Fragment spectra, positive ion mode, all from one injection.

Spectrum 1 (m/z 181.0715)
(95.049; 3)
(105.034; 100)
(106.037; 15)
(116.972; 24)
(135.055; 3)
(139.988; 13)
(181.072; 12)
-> Ion formula probably C7H9N4O2+. This spectrum alone may not be enough to confirm it. RT 10.8 min.

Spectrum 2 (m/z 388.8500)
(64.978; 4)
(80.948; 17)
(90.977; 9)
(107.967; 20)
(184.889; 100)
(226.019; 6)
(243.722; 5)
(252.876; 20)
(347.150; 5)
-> Reads as inorganic or metal-containing ion. RT 11.8 min.

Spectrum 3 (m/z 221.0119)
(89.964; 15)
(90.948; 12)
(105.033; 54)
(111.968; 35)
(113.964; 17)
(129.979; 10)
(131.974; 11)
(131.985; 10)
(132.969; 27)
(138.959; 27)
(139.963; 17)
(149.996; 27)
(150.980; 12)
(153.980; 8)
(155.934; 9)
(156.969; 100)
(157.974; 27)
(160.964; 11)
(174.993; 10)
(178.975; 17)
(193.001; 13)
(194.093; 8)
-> Reads as inorganic or metal-containing ion. RT 12.0 min.

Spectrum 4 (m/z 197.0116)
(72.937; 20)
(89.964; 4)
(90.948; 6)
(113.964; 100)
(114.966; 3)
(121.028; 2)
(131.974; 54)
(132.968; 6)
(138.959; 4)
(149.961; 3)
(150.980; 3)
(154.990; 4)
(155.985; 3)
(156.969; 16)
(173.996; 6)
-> Reads as inorganic or metal-containing ion. RT 12.1 min.

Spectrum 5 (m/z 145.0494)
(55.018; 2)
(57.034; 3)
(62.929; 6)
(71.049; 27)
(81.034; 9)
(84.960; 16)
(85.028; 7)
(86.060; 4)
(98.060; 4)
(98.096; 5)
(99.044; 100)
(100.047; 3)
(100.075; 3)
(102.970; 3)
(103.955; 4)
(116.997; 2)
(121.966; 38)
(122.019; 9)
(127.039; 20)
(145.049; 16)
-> The ion is C6H9O4+. This scan alone may not settle the call. RT 12.3 min.

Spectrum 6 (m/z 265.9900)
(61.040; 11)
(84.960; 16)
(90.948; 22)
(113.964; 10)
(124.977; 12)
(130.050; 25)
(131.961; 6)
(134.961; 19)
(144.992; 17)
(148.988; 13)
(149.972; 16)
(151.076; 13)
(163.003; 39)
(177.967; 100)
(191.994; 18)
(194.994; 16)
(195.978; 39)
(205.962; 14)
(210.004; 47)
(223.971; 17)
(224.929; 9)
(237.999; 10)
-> Unknown. RT 12.3 min.

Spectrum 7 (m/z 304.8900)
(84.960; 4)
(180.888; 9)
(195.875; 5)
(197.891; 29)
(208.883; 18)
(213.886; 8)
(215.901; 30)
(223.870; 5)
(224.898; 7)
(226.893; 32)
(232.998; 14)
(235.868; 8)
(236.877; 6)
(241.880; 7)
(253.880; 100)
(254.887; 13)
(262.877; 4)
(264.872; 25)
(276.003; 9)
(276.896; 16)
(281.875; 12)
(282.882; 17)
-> Reads as inorganic or metal-containing ion. RT 12.3 min.

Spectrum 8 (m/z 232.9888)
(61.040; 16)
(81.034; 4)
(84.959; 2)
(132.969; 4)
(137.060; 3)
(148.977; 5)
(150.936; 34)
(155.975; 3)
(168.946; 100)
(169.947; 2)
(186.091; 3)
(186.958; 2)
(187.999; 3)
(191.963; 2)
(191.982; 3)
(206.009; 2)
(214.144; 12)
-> Reads as inorganic or metal-containing ion. RT 12.4 min.

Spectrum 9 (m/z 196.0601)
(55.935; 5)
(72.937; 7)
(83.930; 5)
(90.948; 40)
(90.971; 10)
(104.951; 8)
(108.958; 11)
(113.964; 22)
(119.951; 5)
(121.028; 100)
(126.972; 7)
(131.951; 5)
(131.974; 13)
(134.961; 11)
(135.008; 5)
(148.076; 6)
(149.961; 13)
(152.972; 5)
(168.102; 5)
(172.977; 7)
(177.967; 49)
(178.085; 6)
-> The ion is C9H10NO4+. RT 12.5 min.

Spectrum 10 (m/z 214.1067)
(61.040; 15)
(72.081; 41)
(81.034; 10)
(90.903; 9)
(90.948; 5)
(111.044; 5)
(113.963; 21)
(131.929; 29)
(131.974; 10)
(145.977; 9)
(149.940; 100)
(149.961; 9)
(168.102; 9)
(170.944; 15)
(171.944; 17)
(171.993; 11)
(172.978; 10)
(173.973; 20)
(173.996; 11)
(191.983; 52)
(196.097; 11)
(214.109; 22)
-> Ion formula probably C10H16NO4+. Much of the strong signal is not assigned to this ion. RT 12.5 min.

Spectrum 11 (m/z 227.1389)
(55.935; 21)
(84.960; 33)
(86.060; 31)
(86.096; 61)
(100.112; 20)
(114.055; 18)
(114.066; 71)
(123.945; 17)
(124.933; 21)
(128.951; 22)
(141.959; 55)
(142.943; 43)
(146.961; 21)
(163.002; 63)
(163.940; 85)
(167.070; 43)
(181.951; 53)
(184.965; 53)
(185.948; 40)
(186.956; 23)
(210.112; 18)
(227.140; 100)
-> Ion formula probably C11H19N2O3+. This spectrum alone may not be enough to confirm it. Much of the strong signal is not assigned to this ion. RT 12.5 min.

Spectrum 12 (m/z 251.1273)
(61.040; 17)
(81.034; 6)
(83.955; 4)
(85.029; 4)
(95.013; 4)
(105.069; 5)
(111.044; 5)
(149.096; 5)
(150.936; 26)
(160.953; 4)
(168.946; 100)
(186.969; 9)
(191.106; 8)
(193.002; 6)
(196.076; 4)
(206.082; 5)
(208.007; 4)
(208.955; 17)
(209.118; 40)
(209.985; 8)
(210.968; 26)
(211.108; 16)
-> Ion formula probably C14H19O4+. This spectrum alone may not be enough to confirm it. Much of the strong signal is not assigned to this ion. RT 12.5 min.

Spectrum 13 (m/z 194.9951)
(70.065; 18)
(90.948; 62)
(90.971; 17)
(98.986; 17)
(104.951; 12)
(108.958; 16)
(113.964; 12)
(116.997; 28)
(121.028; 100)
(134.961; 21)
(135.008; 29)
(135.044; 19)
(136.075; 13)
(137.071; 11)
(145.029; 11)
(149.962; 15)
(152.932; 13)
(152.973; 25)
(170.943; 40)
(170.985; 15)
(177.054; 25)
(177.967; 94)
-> Reads as inorganic or metal-containing ion. RT 12.5 min.

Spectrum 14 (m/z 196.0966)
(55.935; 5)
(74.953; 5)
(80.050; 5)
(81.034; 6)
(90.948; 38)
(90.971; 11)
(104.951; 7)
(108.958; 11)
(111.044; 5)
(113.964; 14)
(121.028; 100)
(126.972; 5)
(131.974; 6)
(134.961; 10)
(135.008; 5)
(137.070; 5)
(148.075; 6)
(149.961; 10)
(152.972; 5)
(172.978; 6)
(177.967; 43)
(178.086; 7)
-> The ion is C10H14NO3+. RT 12.5 min.

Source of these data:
Instrument: Q Exactive
Run type: blank
Method: C18 RP-UHPLC positive mode, Q Exactive
Project: SEED Grants - - Urine
